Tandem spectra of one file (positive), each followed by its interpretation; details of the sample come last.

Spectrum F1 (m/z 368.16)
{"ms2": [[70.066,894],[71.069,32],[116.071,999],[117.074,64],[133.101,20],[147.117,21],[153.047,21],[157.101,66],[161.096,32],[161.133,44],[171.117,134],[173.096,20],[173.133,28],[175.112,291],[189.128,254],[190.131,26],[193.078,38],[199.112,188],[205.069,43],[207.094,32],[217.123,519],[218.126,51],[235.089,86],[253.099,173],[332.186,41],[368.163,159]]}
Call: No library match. Formula: undetermined. Fragments with one fitting formula: 171.117 C13H15+, 157.101 C12H13+, 116.071 C5H10NO2+, 70.066 C4H8N+. tR 5.8 min.

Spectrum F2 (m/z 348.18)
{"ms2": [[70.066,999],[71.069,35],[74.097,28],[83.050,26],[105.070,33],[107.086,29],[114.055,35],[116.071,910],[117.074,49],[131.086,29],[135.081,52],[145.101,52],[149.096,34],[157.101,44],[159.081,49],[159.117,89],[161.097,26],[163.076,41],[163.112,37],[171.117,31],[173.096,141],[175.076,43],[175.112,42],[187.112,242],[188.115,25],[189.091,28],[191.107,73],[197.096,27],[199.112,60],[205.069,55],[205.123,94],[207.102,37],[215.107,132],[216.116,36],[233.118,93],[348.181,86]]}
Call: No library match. Formula: undetermined. Fragments with one fitting formula: 159.117 C12H15+, 145.101 C11H13+, 116.071 C5H10NO2+, 70.066 C4H8N+. tR 5.9 min.

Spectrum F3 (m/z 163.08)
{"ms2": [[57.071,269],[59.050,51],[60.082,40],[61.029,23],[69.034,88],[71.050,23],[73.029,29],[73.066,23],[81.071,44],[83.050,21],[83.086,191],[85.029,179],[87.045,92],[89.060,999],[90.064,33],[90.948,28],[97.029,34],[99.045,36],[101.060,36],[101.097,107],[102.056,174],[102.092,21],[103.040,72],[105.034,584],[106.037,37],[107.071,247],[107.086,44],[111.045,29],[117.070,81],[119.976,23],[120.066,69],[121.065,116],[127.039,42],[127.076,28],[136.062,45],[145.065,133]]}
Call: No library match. Formula: undetermined. Fragments with one fitting formula: 101.097 C6H13O+, 89.060 C4H9O2+, 87.045 C4H7O2+, 83.086 C6H11+, 59.050 C3H7O+, 57.071 C4H9+. tR 5.8 min.

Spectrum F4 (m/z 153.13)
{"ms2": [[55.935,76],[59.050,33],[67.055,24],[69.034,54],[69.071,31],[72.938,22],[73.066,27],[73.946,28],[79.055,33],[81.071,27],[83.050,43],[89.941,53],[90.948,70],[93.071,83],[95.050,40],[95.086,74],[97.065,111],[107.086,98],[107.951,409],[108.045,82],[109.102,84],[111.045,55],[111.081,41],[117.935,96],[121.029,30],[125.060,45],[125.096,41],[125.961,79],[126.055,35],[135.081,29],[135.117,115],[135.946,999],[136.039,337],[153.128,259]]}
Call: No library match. Formula: undetermined. Fragments with one fitting formula: 95.086 C7H11+, 93.071 C7H9+, 69.034 C4H5O+. tR 5.8 min.

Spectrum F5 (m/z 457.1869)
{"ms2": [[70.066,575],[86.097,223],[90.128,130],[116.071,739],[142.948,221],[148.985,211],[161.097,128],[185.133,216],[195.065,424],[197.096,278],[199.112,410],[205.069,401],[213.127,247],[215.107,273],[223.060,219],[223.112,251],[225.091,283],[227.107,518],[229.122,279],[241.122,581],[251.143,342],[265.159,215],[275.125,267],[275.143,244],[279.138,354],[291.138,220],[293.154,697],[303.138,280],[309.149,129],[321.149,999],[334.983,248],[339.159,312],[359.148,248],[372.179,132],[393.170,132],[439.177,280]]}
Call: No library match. Formula: undetermined. Fragments with one fitting formula: 116.071 C5H10NO2+, 86.097 C5H12N+, 70.066 C4H8N+. tR 5.8 min.

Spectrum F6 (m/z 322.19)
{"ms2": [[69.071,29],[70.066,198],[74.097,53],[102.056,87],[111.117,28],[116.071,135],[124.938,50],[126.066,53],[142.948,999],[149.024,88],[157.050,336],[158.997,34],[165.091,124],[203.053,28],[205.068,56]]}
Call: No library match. Formula: undetermined. Fragments with one fitting formula: 126.066 C5H8N3O+, 116.071 C5H10NO2+, 102.056 C4H8NO2+, 74.097 C4H12N+, 70.066 C4H8N+. tR 5.8 min.

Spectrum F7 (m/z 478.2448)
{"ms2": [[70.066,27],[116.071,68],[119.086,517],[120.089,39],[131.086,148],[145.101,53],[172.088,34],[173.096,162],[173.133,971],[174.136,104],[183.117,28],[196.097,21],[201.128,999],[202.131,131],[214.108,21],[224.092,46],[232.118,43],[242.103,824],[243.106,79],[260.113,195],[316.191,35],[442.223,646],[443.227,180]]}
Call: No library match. Formula: undetermined. Fragments with one fitting formula: 145.101 C11H13+, 131.086 C10H11+, 119.086 C9H11+, 116.071 C5H10NO2+. tR 5.9 min.

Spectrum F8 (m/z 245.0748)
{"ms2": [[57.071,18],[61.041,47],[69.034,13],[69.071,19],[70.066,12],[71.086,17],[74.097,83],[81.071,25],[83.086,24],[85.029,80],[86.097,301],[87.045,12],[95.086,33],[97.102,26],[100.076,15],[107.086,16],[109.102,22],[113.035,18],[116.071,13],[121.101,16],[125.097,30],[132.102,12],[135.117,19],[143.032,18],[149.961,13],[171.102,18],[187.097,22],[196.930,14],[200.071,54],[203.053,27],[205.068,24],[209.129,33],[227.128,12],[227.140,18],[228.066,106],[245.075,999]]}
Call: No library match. Formula: undetermined. Fragments with one fitting formula: 107.086 C8H11+, 85.029 C4H5O2+, 81.071 C6H9+. tR 5.8 min.

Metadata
Organism: Aspergillus aculeatus
MS platform: Q Exactive
Data set: FAC-MS A terreus
Tags: FAC-MS
